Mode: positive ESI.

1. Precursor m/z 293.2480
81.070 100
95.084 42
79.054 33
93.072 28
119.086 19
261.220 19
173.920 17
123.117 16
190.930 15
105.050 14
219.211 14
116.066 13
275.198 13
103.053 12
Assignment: C19H33O2+; most likely C19H32O2 as [M+H]+. No structure assigned. Estimated probability 0.82. Retention time: 264 s.
Peak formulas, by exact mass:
79.054 C6H7+
81.070 C6H9+
95.084 C7H11+
103.053 C8H7+
119.086 C9H11+
123.117 C9H15+
219.211 C16H27+
261.220 C18H29O+

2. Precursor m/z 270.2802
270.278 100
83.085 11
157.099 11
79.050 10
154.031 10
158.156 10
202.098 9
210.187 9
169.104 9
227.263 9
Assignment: Ion formula probably C17H36NO+. Retention time: 264 s.

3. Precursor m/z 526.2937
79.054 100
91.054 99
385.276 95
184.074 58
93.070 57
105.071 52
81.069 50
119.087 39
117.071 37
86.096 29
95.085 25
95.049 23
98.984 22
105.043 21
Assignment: Ion formula probably C27H45NO7P+. Estimated probability 0.52. Retention time: 268 s.
Peak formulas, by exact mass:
79.054 C6H7+
81.069 C6H9+
86.096 C5H12N+
91.054 C7H7+
93.070 C7H9+
95.049 C6H7O+
95.085 C7H11+
98.984 H4O4P+
105.071 C8H9+
117.071 C9H9+
119.087 C9H11+
385.276 C25H37O3+

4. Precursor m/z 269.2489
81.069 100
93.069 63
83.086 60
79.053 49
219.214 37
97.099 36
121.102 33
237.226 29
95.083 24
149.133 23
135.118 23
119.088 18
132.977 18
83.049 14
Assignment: C17H33O2+; most likely C17H32O2 as [M+H]+. No structure assigned. Estimated probability 0.90. Retention time: 269 s.
Peak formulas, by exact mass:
79.053 C6H7+
81.069 C6H9+
83.049 C5H7O+
83.086 C6H11+
93.069 C7H9+
97.099 C7H13+
121.102 C9H13+
135.118 C10H15+

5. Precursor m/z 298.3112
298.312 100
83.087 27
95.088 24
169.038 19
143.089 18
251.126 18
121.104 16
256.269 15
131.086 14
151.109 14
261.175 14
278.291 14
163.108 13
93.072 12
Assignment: Ion formula probably C19H40NO+. Some main peaks are unassigned, so the spectrum may be mixed. Retention time: 274 s.

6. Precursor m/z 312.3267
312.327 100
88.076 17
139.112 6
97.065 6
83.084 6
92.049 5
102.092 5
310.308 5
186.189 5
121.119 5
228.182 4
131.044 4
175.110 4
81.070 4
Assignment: Ion formula probably C20H42NO+. Retention time: 275 s.

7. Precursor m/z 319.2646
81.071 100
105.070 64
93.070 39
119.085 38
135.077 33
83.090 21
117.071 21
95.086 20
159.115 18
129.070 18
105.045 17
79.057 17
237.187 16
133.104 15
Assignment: Ion formula probably C21H35O2+. Estimated probability 0.86. Retention time: 277 s.
Structure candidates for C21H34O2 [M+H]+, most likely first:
3alpha-hydroxy-5alpha-pregnan-20-one, CC(=O)C1CCC2C3CCC4CC(O)CCC4(C)C3CCC12C (25%)
Methasterone, CC1CC2(C)C(CCC3C2CCC2(C)C3CCC2(C)O)CC1=O (4%)
something else (71%)
Peak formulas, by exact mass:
81.071 C6H9+
93.070 C7H9+
95.086 C7H11+
105.070 C8H9+
117.071 C9H9+
119.085 C9H11+
129.070 C10H9+
159.115 C12H15+
237.187 C15H25O2+

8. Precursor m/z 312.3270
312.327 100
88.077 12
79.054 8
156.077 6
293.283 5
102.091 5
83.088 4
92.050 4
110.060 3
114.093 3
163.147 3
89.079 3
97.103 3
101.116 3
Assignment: Ion formula probably C20H42NO+. This scan alone may not settle the call. Retention time: 278 s.

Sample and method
Sample origin: Mus musculus
MS platform: maXis
Material: heart tissue
Health: uninfected control
Title: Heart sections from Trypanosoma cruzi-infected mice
